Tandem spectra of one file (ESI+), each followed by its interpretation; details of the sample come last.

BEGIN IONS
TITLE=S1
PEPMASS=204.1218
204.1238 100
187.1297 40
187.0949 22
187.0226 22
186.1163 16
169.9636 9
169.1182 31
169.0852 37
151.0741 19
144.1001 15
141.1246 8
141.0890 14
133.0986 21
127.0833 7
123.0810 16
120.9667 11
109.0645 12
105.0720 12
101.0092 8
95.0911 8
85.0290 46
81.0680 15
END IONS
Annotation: The ion is C9H18NO4+. Elutes at 23 s.

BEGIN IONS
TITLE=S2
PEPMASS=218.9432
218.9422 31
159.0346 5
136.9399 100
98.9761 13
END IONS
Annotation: Reads as inorganic or metal-containing ion. Elutes at 24 s.

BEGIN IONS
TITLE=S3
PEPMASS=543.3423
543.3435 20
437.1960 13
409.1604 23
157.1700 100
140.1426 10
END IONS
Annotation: By mass alone: 157.1700 C9H21N2+, 140.1426 C9H18N+. Elutes at 32 s.

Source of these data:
Sample: run type: pooled QC
Study: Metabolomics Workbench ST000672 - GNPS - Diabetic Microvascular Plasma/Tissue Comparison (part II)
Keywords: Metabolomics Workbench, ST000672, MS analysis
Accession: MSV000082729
